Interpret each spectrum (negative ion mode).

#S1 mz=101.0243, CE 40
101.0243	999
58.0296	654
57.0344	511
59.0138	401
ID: Ion C4H5O3-, likely [M-H]- of C4H6O3; structure open. Estimated probability 0.84. Observed at 23.0 min.
Structure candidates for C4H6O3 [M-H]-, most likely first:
3-hydroxybut-3-enoic Acid, C=C(O)CC(=O)O: 0.26
3-hydroxybut-2-enoic acid, CC(O)=CC(=O)O: 0.09
4-hydroxy-4-methyloxetan-2-one, CC1(O)CC(=O)O1: 0.07
Methylmalonic acid semialdehyde, CC(C=O)C(=O)O: 0.06
not listed: 0.52
Peak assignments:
57.0344 C3H5O- (loss of CO2)
59.0138 C2H3O2- (loss of C2H2O)
101.0243 C4H5O3- (precursor)

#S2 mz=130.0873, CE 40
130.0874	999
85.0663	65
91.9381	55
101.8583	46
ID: Ion formula C6H12NO2-; adduct and structure open. Observed at 23.9 min.

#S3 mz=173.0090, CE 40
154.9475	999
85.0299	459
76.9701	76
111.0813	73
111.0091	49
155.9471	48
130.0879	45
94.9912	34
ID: [M-H]- of C6H6O6, probably Aconitic acid, O=C(O)C=C(CC(=O)O)C(=O)O. Some main peaks are unassigned, so the spectrum may be mixed. The spectrum may be mixed. Observed at 23.7 min.

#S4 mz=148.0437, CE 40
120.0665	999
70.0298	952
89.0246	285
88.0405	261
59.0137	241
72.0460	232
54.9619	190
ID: Ion formula C5H10NO2S-; adduct and structure open. Estimated probability 0.92. The spectrum may be mixed. Observed at 23.5 min.
Peak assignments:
59.0137 C2H3O2- (loss of C3H7NS)
70.0298 C3H4NO- (loss of C2H6OS)
72.0460 C3H6NO- (loss of C2H4OS)
88.0405 C3H6NO2- (loss of C2H4S)

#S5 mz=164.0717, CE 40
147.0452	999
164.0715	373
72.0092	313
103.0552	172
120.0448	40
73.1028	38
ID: [M-H]- of C9H11NO2, probably Phenylalanine, NC(Cc1ccccc1)C(=O)O. Likely class: Carboxylic acids and derivatives. Estimated probability 0.74. Observed at 23.4 min.
Structure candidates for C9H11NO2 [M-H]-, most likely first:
Phenylalanine, NC(Cc1ccccc1)C(=O)O: 0.74
not listed: 0.26
Peak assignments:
72.0092 C2H2NO2- (loss of C7H8)
103.0552 C8H7- (loss of CH3NO2)
147.0452 C9H7O2- (loss of NH3)
164.0715 C9H10NO2- (precursor)

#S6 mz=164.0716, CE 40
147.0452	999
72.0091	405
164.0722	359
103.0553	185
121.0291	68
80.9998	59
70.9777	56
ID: [M-H]- of C9H11NO2, probably Phenylalanine, NC(Cc1ccccc1)C(=O)O. Likely class: Carboxylic acids and derivatives. Estimated probability 0.74. Observed at 23.7 min.
Structure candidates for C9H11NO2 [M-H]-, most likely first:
Phenylalanine, NC(Cc1ccccc1)C(=O)O: 0.74
not listed: 0.26
Peak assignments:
72.0091 C2H2NO2- (loss of C7H8)
103.0553 C8H7- (loss of CH3NO2)
121.0291 C7H5O2- (loss of C2H5N)
147.0452 C9H7O2- (loss of NH3)
164.0722 C9H10NO2- (precursor)

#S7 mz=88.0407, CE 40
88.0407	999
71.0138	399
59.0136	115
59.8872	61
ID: Tentative composition C3H6NO2-. Estimated probability 0.82. Observed at 23.4 min.
Structure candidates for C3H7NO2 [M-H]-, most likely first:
3-amino-2-hydroxypropanal, NCC(O)C=O (in silico): 0.07
Alanine, CC(N)C(=O)O: 0.06
beta-Alanine, NCCC(=O)O: 0.04
not listed: 0.83
Peak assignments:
59.0136 C2H3O2- (loss of CH3N)
71.0138 C3H3O2- (loss of NH3)
88.0407 C3H6NO2- (precursor)

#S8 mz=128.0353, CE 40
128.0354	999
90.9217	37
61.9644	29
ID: Ion formula C5H6NO3-; adduct and structure open. This scan alone may not settle the call. Observed at 23.1 min.

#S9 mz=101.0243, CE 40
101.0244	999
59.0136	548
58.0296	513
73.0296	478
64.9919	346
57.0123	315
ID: Ion C4H5O3-, likely [M-H]- of C4H6O3; structure open. Observed at 23.6 min.

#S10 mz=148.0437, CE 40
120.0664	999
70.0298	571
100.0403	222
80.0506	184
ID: Ion formula C5H10NO2S-; adduct and structure open. This scan alone may not settle the call. Some main peaks are unassigned, so the spectrum may be mixed. The spectrum may be mixed. Observed at 23.1 min.

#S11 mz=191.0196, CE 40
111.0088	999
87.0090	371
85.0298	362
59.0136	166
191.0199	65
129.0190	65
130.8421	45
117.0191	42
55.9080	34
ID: [M-H]- of C6H8O7, probably Citric acid, O=C(O)CC(O)(CC(=O)O)C(=O)O. Likely class: Carboxylic acids and derivatives. Estimated probability 0.80. Observed at 23.4 min.
Structure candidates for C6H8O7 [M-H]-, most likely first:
Citric acid, O=C(O)CC(O)(CC(=O)O)C(=O)O: 0.80
not listed: 0.20
Peak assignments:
59.0136 C2H3O2- acetate or sugar cross-ring ion
85.0298 C4H5O2-
87.0090 C3H3O3-
111.0088 C5H3O3- (loss of CH4O4)
117.0191 C4H5O4- (loss of C2H2O3)
129.0190 C5H5O4- (loss of CH2O3)
191.0199 C6H7O7- (precursor)

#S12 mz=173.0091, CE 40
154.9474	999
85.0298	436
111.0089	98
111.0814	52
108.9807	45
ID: Ion formula C6H5O6-; adduct and structure open. This scan alone may not settle the call. Some main peaks are unassigned, so the spectrum may be mixed. The spectrum may be mixed. Observed at 23.4 min.

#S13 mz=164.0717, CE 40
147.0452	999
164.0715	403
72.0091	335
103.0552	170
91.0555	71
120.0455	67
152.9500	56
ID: [M-H]- of C9H11NO2, probably Phenylalanine, NC(Cc1ccccc1)C(=O)O. Likely class: Carboxylic acids and derivatives. Estimated probability 0.74. Observed at 23.2 min.
Structure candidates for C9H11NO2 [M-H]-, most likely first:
Phenylalanine, NC(Cc1ccccc1)C(=O)O: 0.74
not listed: 0.26
Peak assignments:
72.0091 C2H2NO2- (loss of C7H8)
91.0555 C7H7- from *Cc1ccccc1
103.0552 C8H7- (loss of CH3NO2)
120.0455 C7H6NO- (loss of C2H4O)
147.0452 C9H7O2- (loss of NH3)
164.0715 C9H10NO2- (precursor)

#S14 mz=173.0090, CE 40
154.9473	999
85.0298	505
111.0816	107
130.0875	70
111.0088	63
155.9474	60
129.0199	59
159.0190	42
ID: Tentatively Aconitic acid, O=C(O)C=C(CC(=O)O)C(=O)O (C6H6O6, [M-H]-). Some main peaks are unassigned, so the spectrum may be mixed. The spectrum may be mixed. Observed at 23.2 min.

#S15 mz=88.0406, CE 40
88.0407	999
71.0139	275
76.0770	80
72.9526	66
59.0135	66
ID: Ion C3H6NO2-, likely [M-H]- of C3H7NO2; structure open. Estimated probability 0.78. Observed at 23.8 min.
Peak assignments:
59.0135 C2H3O2- (loss of CH3N)
71.0139 C3H3O2- (loss of NH3)
88.0407 C3H6NO2- (precursor)

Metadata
Sample origin: Mus musculus
Mass spectrometer: Thermo Q Exactive Orbitrap
Material: T cells
Extract: 80% methanol
Run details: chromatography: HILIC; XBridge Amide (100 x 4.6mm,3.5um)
